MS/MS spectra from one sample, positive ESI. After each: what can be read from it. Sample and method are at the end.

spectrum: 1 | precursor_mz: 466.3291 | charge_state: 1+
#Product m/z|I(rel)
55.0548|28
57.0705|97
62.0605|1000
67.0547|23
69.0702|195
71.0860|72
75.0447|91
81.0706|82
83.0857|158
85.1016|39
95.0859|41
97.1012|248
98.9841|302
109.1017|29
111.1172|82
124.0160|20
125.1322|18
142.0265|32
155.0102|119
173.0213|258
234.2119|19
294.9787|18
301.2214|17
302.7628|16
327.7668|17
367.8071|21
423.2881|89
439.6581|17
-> C23H49NO6P+; most likely C23H48NO6P as [M+H]+. No structure assigned. Class: Glycerophospholipids. (p = 0.99). Retention time: 6.4 min.
Peaks: m/z 423.2881 C21H44O6P+ | m/z 173.0213 C3H10O6P+ | m/z 155.0102 C3H8O5P+ | m/z 111.1172 C8H15+ | m/z 98.9841 H4O4P+ | m/z 97.1012 C7H13+ | m/z 95.0859 C7H11+ | m/z 83.0857 C6H11+ | m/z 81.0706 C6H9+ | m/z 75.0447 C3H7O2+ | m/z 71.0860 C5H11+ | m/z 69.0702 C5H9+ | m/z 62.0605 C2H8NO+ | m/z 57.0705 C4H9+

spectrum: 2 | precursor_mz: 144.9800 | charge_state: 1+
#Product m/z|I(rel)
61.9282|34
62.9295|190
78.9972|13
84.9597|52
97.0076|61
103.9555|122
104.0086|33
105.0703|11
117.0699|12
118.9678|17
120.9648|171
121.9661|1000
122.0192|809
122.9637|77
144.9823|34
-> Likely inorganic or metal-containing ion. (p = 0.80). Retention time: 6.5 min.

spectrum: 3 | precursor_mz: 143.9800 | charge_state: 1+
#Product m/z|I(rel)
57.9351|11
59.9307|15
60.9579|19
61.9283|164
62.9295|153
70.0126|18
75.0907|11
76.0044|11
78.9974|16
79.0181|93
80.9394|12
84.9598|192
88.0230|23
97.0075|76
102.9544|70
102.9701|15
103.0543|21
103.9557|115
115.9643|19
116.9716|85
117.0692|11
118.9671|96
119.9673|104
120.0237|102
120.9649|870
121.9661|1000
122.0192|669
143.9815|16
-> Likely inorganic or metal-containing ion. (p = 0.80). Retention time: 6.5 min.

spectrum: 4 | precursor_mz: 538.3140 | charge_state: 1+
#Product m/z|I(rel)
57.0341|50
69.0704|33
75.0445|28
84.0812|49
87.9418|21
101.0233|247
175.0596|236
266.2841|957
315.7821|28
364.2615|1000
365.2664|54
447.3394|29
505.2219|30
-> Tentatively the lipid PE O-20:2;O2 (C25H48NO9P, [M+H]+). (p = 0.75). Retention time: 6.5 min.
Peaks: m/z 364.2615 C18H39NO4P+ | m/z 266.2841 C18H36N+ | m/z 175.0596 C7H11O5+ | m/z 101.0233 C4H5O3+ | m/z 84.0812 C5H10N+ | m/z 57.0341 C3H5O+

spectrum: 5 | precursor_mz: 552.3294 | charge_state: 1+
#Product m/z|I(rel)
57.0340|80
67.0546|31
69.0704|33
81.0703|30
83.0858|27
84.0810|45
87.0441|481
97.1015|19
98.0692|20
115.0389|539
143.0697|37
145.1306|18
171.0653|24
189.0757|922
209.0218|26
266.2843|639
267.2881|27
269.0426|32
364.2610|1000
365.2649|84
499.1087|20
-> Ion formula probably C26H51NO9P+. (p = 0.58). Retention time: 6.5 min.
Peaks: m/z 364.2610 C18H39NO4P+ | m/z 266.2843 C18H36N+ | m/z 189.0757 C8H13O5+ | m/z 115.0389 C5H7O3+ | m/z 87.0441 C4H7O2+ | m/z 84.0810 C5H10N+ | m/z 57.0340 C3H5O+

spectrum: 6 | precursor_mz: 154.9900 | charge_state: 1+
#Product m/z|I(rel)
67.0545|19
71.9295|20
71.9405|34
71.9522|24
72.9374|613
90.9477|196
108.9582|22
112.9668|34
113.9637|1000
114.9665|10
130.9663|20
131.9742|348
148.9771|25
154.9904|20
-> Likely inorganic or metal-containing ion. (p = 0.80). Retention time: 6.6 min.

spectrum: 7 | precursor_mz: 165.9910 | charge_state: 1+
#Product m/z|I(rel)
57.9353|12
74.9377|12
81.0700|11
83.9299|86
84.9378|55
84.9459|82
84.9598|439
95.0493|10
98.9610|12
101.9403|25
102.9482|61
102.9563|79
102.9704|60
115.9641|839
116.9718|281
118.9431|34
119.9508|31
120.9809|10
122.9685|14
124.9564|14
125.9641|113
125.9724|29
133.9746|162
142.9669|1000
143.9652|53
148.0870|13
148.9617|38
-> Likely inorganic or metal-containing ion. (p = 0.80). Retention time: 6.6 min.

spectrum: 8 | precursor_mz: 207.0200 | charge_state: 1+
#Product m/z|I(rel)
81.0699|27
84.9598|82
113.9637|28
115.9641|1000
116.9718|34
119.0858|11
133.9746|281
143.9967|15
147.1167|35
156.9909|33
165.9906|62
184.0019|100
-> Likely inorganic or metal-containing ion. A better scan would help confirm this. (p = 0.78). Retention time: 6.6 min.

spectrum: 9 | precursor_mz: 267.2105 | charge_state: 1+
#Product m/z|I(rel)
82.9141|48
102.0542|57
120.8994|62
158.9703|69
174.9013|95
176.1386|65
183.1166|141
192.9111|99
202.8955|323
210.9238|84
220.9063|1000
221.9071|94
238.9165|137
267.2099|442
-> Ion formula C20H27+; adduct and structure open. A better scan would help confirm this. Much of the strong signal is not assigned to this ion. Retention time: 6.6 min.

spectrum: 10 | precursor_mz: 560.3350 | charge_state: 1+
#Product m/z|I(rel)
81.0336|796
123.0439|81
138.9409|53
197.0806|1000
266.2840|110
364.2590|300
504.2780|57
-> Ion formula probably C28H51NO8P+. This ion alone may not settle the call. (p = 0.55). Retention time: 6.6 min.
Peaks: m/z 266.2840 C18H36N+ | m/z 197.0806 C10H13O4+ | m/z 123.0439 C7H7O2+ | m/z 81.0336 C5H5O+

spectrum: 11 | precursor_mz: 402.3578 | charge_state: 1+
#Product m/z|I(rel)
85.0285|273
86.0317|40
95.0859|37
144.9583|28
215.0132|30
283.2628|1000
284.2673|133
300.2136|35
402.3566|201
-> Ion formula probably C23H48NO4+. (p = 0.63). Retention time: 6.6 min.
Peaks: m/z 402.3566 precursor | m/z 283.2628 C18H35O2+ | m/z 85.0285 C4H5O2+

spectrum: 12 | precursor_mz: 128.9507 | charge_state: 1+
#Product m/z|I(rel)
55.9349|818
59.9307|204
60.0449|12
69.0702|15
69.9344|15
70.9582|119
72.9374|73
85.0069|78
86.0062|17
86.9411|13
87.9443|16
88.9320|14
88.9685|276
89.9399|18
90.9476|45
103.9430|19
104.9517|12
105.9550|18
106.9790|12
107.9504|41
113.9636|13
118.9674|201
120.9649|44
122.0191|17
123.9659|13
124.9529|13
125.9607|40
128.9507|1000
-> Likely inorganic or metal-containing ion. (p = 0.80). Retention time: 6.6 min.

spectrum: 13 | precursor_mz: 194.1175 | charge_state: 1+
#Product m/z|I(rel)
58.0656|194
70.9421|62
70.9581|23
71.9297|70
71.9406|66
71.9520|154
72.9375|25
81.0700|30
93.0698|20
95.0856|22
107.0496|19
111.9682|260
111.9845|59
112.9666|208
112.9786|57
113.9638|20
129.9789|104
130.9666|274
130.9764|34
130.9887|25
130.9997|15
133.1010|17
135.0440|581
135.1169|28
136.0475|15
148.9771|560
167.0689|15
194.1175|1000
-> [M]+ of C11H16NO2; best candidate, uncertain: (4-carboxyphenyl)methyl-trimethylazanium, C[N+](C)(C)Cc1ccc(C(=O)O)cc1. Retention time: 6.6 min.

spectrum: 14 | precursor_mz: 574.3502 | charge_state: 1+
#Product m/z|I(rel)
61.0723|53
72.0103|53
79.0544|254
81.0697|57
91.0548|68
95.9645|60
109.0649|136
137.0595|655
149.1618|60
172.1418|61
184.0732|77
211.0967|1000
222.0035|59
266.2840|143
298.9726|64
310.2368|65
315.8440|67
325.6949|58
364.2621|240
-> Ranked ion formulas (unconfirmed): C29H53NO8P+, score 0.71. Top candidate: [M+H]+ of C29H52NO8P. Assuming C29H53NO8P+: fragment formulas: 364.2621 C18H39NO4P+, 310.2368 C18H32NO3+, 266.2840 C18H36N+, 211.0967 C11H15O4+, 184.0732 C5H15NO4P+, 137.0595 C8H9O2+, 109.0649 C7H9O+, 91.0548 C7H7+, 81.0697 C6H9+, 79.0544 C6H7+. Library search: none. Retention time: 6.6 min.

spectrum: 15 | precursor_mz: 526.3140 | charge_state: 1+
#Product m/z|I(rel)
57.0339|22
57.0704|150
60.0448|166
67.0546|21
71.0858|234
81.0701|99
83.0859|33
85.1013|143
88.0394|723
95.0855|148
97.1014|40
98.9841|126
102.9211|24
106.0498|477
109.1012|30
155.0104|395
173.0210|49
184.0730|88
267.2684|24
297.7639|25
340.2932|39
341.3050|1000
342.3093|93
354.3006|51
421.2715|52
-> Tentatively the lipid LPS 18:0 (C24H48NO9P, [M+H]+). (p = 0.91). Retention time: 6.7 min.
Peaks: m/z 421.2715 C21H42O6P+ | m/z 354.3006 C21H40NO3+ | m/z 341.3050 C21H41O3+ | m/z 184.0730 C5H15NO4P+ | m/z 173.0210 C3H10O6P+ | m/z 155.0104 C3H8O5P+ | m/z 106.0498 C3H8NO3+ | m/z 98.9841 H4O4P+ | m/z 97.1014 C7H13+ | m/z 95.0855 C7H11+ | m/z 88.0394 C3H6NO2+ | m/z 85.1013 C6H13+ | m/z 81.0701 C6H9+ | m/z 71.0858 C5H11+ | m/z 60.0448 C2H6NO+ | m/z 57.0704 C4H9+

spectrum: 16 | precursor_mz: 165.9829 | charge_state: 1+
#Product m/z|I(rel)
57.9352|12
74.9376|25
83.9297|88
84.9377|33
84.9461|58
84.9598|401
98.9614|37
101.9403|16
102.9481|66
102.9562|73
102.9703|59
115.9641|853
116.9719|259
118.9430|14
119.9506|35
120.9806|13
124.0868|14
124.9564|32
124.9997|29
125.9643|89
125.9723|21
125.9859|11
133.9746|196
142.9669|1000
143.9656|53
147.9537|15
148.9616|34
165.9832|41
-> Likely inorganic or metal-containing ion. (p = 0.80). Retention time: 6.7 min.

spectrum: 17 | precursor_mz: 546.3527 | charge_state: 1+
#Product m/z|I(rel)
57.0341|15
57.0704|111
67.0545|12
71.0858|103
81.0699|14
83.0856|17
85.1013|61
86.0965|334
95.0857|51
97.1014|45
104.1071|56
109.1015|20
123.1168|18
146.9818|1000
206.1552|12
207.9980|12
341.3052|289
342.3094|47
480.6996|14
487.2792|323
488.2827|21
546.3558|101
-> C26H54NNaO7P+; most likely C26H54NO7P as [M+Na]+. No structure assigned. Class: Glycerophospholipids. (p = 1.00). Retention time: 6.7 min.
Peaks: m/z 546.3558 precursor | m/z 487.2792 C23H45NaO7P+ | m/z 341.3052 C21H41O3+ | m/z 146.9818 C2H5NaO4P+ | m/z 104.1071 C5H14NO+ | m/z 97.1014 C7H13+ | m/z 95.0857 C7H11+ | m/z 86.0965 C5H12N+ | m/z 85.1013 C6H13+ | m/z 71.0858 C5H11+ | m/z 57.0704 C4H9+

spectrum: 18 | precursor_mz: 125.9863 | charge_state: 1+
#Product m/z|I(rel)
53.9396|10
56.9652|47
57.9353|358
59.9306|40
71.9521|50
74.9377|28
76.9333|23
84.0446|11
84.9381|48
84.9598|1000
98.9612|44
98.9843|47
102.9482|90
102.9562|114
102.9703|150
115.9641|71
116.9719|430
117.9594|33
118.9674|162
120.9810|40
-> Likely inorganic or metal-containing ion. (p = 0.80). Retention time: 6.7 min.

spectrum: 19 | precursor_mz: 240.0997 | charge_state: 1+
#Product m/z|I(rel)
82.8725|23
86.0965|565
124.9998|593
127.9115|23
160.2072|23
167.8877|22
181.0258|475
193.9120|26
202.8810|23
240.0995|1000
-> Tentatively C[N+](C)(C)CCOP(=O)(O)OCCC=O or a related isomer (C8H19NO5P, [M]+). (p = 0.50). Retention time: 6.7 min.
Possible structures (probability): Glycero-3-phosphocholine, C[N+](C)(C)CCOP(=O)([O-])OCC(O)CO as [M+H-H2O]+: 0.30 | C[N+](C)(C)CCOP(=O)(O)OCCC=O as [M]+: 0.21 | C[N+](C)(C)CCOP(=O)([O-])OCC1CO1 as [M+H]+: 0.06 | 2-oxopropyl 2-(trimethylazaniumyl)ethyl phosphate, CC(=O)COP(=O)([O-])OCC[N+](C)(C)C as [M]+: 0.06 | not listed: 0.37
Peaks: m/z 240.0995 precursor | m/z 181.0258 C5H10O5P+ | m/z 124.9998 C2H6O4P+ | m/z 86.0965 C5H12N+

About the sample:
Organism or sample type: Mus musculus
Acquired on: Q Exactive
Study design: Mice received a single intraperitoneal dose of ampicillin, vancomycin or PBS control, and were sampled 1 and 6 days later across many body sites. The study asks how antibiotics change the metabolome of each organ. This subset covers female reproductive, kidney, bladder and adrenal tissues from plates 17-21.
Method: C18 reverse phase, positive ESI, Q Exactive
Extract: methanol-water (1:1)
Material: ovary
Sex: female
Title: ABX 3D Mouse Plates 17-21
